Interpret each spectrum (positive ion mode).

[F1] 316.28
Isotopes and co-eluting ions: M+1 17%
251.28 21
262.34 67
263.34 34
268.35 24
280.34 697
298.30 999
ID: Best ion formula, uncertain: C18H38NO3+. This spectrum alone may not be enough to confirm it. Eluted at 33.0 min. Energy setting: 35.

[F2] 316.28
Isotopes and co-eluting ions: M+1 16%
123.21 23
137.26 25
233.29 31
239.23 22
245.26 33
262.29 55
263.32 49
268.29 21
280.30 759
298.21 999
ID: Best ion formula, uncertain: C18H38NO3+. This spectrum alone may not be enough to confirm it. Eluted at 33.0 min. Energy setting: 35.

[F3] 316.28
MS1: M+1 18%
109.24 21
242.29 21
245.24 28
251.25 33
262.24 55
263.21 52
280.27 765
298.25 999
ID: Best ion formula, uncertain: C18H38NO3+. This spectrum alone may not be enough to confirm it. Confidence 0.82. Eluted at 33.1 min. Energy setting: 35.

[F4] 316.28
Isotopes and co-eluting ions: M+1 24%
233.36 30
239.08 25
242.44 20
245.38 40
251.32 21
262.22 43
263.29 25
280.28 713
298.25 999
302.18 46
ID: Best ion formula, uncertain: C18H38NO3+. This spectrum alone may not be enough to confirm it. Confidence 0.82. Eluted at 33.1 min. Energy setting: 35.

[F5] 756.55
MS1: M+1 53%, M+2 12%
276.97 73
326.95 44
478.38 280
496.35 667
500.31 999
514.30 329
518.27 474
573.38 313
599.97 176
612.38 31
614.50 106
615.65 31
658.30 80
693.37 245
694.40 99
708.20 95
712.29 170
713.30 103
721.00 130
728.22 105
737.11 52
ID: Best ion formula, uncertain: C40H80NNaO8P+. This spectrum alone may not be enough to confirm it. Eluted at 34.0 min. Energy setting: 35.

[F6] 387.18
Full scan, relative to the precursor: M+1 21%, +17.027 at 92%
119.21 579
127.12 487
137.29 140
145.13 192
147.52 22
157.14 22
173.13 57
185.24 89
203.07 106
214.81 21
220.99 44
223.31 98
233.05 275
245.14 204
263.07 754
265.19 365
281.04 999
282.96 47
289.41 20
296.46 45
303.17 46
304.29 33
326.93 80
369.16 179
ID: Best ion formula, uncertain: C22H27O6+. This spectrum alone may not be enough to confirm it. Eluted at 36.3 min. Energy setting: 35.

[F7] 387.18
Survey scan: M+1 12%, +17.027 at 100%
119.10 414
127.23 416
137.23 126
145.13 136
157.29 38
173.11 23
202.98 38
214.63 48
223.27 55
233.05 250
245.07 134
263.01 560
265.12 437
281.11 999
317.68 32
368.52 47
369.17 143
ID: Best ion formula, uncertain: C22H27O6+. This spectrum alone may not be enough to confirm it. Eluted at 36.3 min. Energy setting: 35.

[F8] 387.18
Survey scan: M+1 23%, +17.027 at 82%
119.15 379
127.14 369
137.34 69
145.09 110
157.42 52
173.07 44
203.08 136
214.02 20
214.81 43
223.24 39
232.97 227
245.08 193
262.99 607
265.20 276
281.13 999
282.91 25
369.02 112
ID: Best ion formula, uncertain: C22H27O6+. This spectrum alone may not be enough to confirm it. Eluted at 36.3 min. Energy setting: 35.

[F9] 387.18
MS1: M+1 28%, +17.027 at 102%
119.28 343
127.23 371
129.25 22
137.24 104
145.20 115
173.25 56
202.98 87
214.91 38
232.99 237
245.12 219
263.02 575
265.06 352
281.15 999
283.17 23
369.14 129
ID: Best ion formula, uncertain: C22H27O6+. This spectrum alone may not be enough to confirm it. Eluted at 36.4 min. Energy setting: 35.

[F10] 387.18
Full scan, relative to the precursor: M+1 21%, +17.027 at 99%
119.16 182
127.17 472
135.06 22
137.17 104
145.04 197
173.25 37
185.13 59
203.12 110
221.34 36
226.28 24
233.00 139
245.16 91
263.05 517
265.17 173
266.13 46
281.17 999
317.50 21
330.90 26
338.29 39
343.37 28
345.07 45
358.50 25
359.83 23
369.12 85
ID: Best ion formula, uncertain: C22H27O6+. This spectrum alone may not be enough to confirm it. Eluted at 36.4 min. Energy setting: 35.

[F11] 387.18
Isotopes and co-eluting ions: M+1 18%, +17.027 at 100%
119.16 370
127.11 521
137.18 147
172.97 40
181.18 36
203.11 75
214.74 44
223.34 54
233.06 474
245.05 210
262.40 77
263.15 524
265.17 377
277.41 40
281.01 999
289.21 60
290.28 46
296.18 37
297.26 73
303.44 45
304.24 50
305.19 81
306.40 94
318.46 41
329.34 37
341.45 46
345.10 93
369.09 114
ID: Best ion formula, uncertain: C22H27O6+. This spectrum alone may not be enough to confirm it. Eluted at 36.4 min. Energy setting: 35.

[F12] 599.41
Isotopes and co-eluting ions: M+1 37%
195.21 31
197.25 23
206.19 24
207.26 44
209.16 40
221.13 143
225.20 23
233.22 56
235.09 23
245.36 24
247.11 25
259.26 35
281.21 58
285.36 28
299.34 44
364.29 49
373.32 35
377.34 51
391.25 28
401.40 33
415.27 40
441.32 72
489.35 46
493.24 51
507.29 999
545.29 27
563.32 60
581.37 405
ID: Best ion formula, uncertain: C40H55O4+. This spectrum alone may not be enough to confirm it. Eluted at 37.2 min. Energy setting: 35.

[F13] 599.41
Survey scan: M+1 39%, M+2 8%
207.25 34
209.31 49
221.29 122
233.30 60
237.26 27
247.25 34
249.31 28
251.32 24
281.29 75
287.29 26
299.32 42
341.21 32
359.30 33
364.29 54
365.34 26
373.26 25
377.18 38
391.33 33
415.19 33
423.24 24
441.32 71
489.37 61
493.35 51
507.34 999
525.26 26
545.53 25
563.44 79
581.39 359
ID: Best ion formula, uncertain: C40H55O4+. This spectrum alone may not be enough to confirm it. Eluted at 37.2 min. Energy setting: 35.

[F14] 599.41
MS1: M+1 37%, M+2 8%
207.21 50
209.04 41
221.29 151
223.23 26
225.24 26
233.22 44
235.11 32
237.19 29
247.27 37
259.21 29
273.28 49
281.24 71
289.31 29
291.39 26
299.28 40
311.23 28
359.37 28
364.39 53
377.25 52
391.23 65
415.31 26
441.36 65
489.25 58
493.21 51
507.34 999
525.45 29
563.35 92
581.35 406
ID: Best ion formula, uncertain: C40H55O4+. This spectrum alone may not be enough to confirm it. Eluted at 37.3 min. Energy setting: 35.

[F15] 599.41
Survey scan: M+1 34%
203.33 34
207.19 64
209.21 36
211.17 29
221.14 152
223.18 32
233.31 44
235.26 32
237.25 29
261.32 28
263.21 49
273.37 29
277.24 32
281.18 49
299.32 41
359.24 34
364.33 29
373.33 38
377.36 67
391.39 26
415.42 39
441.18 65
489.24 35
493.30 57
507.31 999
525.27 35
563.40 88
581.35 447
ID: Best ion formula, uncertain: C40H55O4+. This spectrum alone may not be enough to confirm it. Eluted at 37.3 min. Energy setting: 35.

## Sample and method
Species named by the depositors: Spinacia oleracea
Instrument: LTQ-FT (Thermo Fisher Scientific)
Sample: organism: Spinacia oleracea; cultivar: Wasesaradaakari; tissue: leaf
Project: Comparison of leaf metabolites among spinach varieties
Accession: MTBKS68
